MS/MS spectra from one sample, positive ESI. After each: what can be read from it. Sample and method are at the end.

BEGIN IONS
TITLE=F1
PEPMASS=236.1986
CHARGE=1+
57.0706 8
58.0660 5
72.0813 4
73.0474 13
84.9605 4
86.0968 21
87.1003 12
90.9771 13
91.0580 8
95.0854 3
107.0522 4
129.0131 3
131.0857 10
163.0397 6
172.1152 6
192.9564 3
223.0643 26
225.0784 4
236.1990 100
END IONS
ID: Ion formula C13H27NNaO+; adduct and structure open. Another ion of the same compound would help confirm this. tR 8.2 min. Energy setting: 40.

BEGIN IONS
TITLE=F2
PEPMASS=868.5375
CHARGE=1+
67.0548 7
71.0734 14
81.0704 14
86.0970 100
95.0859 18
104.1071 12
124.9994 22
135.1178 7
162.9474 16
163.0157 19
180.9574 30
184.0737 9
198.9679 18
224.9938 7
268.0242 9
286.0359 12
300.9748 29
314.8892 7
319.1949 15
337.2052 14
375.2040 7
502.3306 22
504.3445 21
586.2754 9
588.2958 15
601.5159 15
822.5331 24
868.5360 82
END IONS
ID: Precursor loses CH2O2 to 822.5331. Low-mass fragments fit 135.1178 C10H15+, 104.1071 C5H14NO+, 95.0859 C7H11+, 86.0970 C5H12N+, 81.0704 C6H9+, 67.0548 C5H7+. tR 8.3 min. Energy setting: 40.

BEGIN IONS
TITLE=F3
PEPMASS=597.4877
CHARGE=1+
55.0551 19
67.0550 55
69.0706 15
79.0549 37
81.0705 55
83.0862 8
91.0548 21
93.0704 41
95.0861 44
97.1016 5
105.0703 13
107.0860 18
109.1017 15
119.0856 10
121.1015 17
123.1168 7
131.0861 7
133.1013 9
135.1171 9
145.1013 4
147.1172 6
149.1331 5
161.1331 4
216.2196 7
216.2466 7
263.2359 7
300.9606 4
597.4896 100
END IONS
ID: Tentative composition C39H65O4+. The spectrum may be mixed. tR 8.3 min. Energy setting: 40.
Fragment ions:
m/z 55.0551 C4H7+
m/z 67.0550 C5H7+
m/z 69.0706 C5H9+
m/z 79.0549 C6H7+
m/z 81.0705 C6H9+
m/z 83.0862 C6H11+
m/z 91.0548 C7H7+
m/z 93.0704 C7H9+
m/z 95.0861 C7H11+
m/z 97.1016 C7H13+
m/z 105.0703 C8H9+
m/z 107.0860 C8H11+
m/z 109.1017 C8H13+
m/z 119.0856 C9H11+
m/z 121.1015 C9H13+
m/z 123.1168 C9H15+
m/z 131.0861 C10H11+
m/z 133.1013 C10H13+
m/z 135.1171 C10H15+
m/z 145.1013 C11H13+
m/z 147.1172 C11H15+
m/z 149.1331 C11H17+
m/z 161.1331 C12H17+
m/z 597.4896 precursor

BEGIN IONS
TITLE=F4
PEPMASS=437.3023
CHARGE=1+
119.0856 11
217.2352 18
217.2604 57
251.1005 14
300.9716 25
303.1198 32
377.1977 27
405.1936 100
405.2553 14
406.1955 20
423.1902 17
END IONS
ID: Ion formula C27H42NaO3+; adduct and structure open. Another ion of the same compound would help confirm this. The spectrum may be mixed. tR 8.3 min. Energy setting: 40.

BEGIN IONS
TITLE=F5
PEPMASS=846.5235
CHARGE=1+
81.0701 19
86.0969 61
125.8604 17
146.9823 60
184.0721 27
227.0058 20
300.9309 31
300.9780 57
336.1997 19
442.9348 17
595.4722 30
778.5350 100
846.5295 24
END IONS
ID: Low-mass fragments fit 86.0969 C5H12N+, 81.0701 C6H9+. tR 8.3 min. Energy setting: 40.

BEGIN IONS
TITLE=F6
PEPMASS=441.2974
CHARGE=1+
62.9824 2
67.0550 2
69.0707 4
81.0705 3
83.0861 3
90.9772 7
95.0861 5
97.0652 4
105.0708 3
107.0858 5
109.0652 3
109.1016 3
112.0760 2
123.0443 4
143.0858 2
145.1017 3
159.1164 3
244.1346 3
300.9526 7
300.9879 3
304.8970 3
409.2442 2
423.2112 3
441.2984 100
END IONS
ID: Likely formula C26H42O4 ([M+Na]+, ion C26H42NaO4+). Likely class: Steroids and steroid derivatives. This scan alone may not settle the call. tR 8.2 min. Energy setting: 40.
Fragment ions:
m/z 67.0550 C5H7+
m/z 69.0707 C5H9+
m/z 81.0705 C6H9+
m/z 83.0861 C6H11+
m/z 95.0861 C7H11+
m/z 97.0652 C6H9O+
m/z 105.0708 C8H9+
m/z 107.0858 C8H11+
m/z 109.0652 C7H9O+
m/z 109.1016 C8H13+
m/z 123.0443 C7H7O2+
m/z 143.0858 C11H11+
m/z 145.1017 C11H13+
m/z 159.1164 C12H15+
m/z 441.2984 precursor
Structure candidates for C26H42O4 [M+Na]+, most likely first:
Maxacalcitol, C=C1C(=CC=C2CCCC3(C)C2CCC3C(C)OCCC(C)(C)O)CC(O)CC1O 27%
CC(CCCC(C)(C)O)C1CCC2C(=CC=C3CC(O)CC(O)C3=O)CCCC21C 5%
C=C1C(=CC=C2CCCC3(C)C2CCC3C(O)CCCC(C)(C)O)CC(O)CC1O 5%
CC=C1C(O)C2C(CCC3(C)C(C(C)CCC(=O)O)CCC23)C2(C)CCC(O)CC12 4%
22-oxa-9,10-seco-5,7,10(19)-cholestatriene-1,3,24-triol, C=C1C(=CC=C2CCCC3(C)C2CCC3C(C)OCC(O)C(C)C)CC(O)CC1O 4%
something else 55%

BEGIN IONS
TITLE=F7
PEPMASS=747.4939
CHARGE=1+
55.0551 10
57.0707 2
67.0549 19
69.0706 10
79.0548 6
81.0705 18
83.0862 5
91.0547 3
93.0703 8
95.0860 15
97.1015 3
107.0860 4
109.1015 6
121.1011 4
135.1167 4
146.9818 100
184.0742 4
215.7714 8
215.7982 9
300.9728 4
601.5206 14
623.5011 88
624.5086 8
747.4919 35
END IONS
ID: Low-mass fragments fit 109.1015 C8H13+, 95.0860 C7H11+, 93.0703 C7H9+, 83.0862 C6H11+, 81.0705 C6H9+, 79.0548 C6H7+, 69.0706 C5H9+, 67.0549 C5H7+. Formula candidates: C41H73NaO8P+ (84% of fragment height). tR 8.3 min. Energy setting: 40.

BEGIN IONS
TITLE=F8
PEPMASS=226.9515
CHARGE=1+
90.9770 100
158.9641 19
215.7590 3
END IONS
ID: Likely inorganic or metal-containing ion. tR 8.3 min. Energy setting: 40.

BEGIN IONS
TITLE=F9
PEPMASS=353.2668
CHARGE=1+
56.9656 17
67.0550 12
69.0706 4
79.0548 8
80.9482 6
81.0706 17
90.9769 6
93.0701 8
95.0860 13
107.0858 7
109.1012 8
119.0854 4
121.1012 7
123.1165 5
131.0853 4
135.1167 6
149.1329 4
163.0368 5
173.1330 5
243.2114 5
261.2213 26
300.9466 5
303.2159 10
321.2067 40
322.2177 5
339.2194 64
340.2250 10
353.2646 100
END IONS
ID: Low-mass fragments fit 149.1329 C11H17+, 135.1167 C10H15+, 131.0853 C10H11+, 121.1012 C9H13+, 119.0854 C9H11+, 109.1012 C8H13+, 107.0858 C8H11+, 95.0860 C7H11+, 93.0701 C7H9+, 81.0706 C6H9+, 79.0548 C6H7+, 69.0706 C5H9+, 67.0550 C5H7+. tR 8.3 min. Energy setting: 40.

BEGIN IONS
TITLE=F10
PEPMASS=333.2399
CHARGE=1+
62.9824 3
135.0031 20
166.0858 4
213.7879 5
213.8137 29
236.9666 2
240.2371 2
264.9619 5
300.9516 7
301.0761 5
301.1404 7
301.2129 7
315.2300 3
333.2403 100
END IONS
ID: Ion formula C19H34NaO3+; adduct and structure open. Another ion of the same compound would help confirm this. tR 8.2 min. Energy setting: 40.

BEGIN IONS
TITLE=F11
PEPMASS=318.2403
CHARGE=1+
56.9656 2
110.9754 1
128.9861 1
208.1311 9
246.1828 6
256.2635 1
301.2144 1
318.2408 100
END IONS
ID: Formula candidates: C18H33NNaO2+ (62% of fragment height). tR 8.3 min. Energy setting: 40.

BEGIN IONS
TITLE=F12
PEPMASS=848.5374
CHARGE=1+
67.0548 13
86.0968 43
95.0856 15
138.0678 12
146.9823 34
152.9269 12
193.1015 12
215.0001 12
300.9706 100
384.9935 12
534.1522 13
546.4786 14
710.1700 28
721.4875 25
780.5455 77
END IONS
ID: Low-mass fragments fit 95.0856 C7H11+, 86.0968 C5H12N+, 67.0548 C5H7+. Commonly read as 86.0968 (leucine or isoleucine immonium), though other structures fit. tR 8.3 min. Energy setting: 40.

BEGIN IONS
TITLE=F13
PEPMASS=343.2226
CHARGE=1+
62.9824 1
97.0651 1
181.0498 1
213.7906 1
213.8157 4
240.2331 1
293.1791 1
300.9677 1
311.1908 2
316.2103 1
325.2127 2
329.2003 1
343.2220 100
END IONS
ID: Tentative composition C17H31N2O5+. This spectrum alone may not be enough to confirm it. tR 8.2 min. Energy setting: 40.

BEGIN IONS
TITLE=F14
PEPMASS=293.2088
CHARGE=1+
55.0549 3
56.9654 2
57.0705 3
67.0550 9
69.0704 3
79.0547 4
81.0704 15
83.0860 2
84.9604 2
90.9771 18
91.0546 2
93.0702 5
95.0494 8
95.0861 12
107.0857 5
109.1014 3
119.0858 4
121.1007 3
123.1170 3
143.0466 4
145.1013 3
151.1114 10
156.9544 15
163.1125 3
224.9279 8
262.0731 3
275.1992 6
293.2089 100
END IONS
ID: Precursor loses H2O to 275.1992. Low-mass fragments fit 123.1170 C9H15+, 109.1014 C8H13+, 95.0861 C7H11+, 93.0702 C7H9+, 91.0546 C7H7+, 83.0860 C6H11+, 81.0704 C6H9+, 79.0547 C6H7+, 69.0704 C5H9+, 67.0550 C5H7+, 57.0705 C4H9+, 55.0549 C4H7+. tR 8.3 min. Energy setting: 40.

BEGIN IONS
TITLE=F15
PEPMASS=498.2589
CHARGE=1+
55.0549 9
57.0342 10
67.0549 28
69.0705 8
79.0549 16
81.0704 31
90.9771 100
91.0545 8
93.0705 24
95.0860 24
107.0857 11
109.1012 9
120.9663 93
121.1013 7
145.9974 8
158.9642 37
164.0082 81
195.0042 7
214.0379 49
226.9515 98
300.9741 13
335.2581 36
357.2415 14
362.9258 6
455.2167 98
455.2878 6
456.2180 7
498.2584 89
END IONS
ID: Ion formula C23H42NNaO7P+; adduct and structure open. Likely class: Glycerophospholipids. tR 8.2 min. Energy setting: 40.
Fragment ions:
m/z 55.0549 C4H7+
m/z 57.0342 C3H5O+
m/z 67.0549 C5H7+
m/z 69.0705 C5H9+
m/z 79.0549 C6H7+
m/z 81.0704 C6H9+
m/z 91.0545 C7H7+
m/z 93.0705 C7H9+
m/z 95.0860 C7H11+
m/z 107.0857 C8H11+
m/z 109.1012 C8H13+
m/z 121.1013 C9H13+
m/z 145.9974 C2H6NNaO3P+
m/z 164.0082 C2H8NNaO4P+
m/z 195.0042 C3H9NaO6P+
m/z 335.2581 C21H35O3+ loss of C2H7NNaO4P
m/z 455.2167 C21H37NaO7P+ loss of C2H5N
m/z 498.2584 precursor

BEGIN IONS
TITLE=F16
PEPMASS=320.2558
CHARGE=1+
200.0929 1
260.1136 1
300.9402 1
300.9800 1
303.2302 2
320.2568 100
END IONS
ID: Ion formula C18H35NNaO2+; adduct and structure open. Another ion of the same compound would help confirm this. tR 8.3 min. Energy setting: 40.

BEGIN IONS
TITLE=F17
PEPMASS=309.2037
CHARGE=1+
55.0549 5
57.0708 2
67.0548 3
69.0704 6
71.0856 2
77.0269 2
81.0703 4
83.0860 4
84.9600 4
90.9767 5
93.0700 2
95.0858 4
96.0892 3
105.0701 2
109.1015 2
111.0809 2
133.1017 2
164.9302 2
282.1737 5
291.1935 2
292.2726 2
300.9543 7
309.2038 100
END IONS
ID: Likely formula C16H30O4 ([M+Na]+, ion C16H30NaO4+). This scan alone may not settle the call. tR 8.3 min. Energy setting: 40.
Fragment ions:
m/z 55.0549 C4H7+
m/z 57.0708 C4H9+
m/z 67.0548 C5H7+
m/z 69.0704 C5H9+
m/z 71.0856 C5H11+
m/z 81.0703 C6H9+
m/z 83.0860 C6H11+
m/z 93.0700 C7H9+
m/z 95.0858 C7H11+
m/z 105.0701 C8H9+
m/z 109.1015 C8H13+
m/z 111.0809 C7H11O+ loss of C9H19NaO3
m/z 133.1017 C10H13+ loss of C6H17NaO4
m/z 291.1935 C16H28NaO3+ loss of H2O
m/z 309.2038 precursor

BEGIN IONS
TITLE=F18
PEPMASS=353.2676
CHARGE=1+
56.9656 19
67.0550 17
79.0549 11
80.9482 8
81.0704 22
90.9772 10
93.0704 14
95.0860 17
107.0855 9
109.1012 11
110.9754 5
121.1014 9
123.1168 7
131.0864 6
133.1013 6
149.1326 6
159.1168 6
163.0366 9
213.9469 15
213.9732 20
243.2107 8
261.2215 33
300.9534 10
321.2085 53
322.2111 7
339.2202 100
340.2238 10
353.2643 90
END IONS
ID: Low-mass fragments fit 149.1326 C11H17+, 133.1013 C10H13+, 131.0864 C10H11+, 123.1168 C9H15+, 121.1014 C9H13+, 109.1012 C8H13+, 107.0855 C8H11+, 95.0860 C7H11+, 93.0704 C7H9+, 81.0704 C6H9+, 79.0549 C6H7+, 67.0550 C5H7+. tR 8.3 min. Energy setting: 40.

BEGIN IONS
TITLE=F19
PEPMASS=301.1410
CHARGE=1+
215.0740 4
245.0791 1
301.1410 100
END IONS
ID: Ion formula C16H22NaO4+; adduct and structure open. This scan alone may not settle the call. tR 8.3 min. Energy setting: 40.

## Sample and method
Source: Triticum aestivum
Acquired on: Thermo Q Exactive HF-X Orbitrap
Strain: Zhoumai 22
Method: positive polarity, C18
Extract: 80% methanol
Material: grain
Sample: cultivar: ZM22; sample source: wheat grains
Study: Comparative untargeted metabolomics analysis the wheat grains in cultivars zhengmai 7698 and zhoumai 22
Accession: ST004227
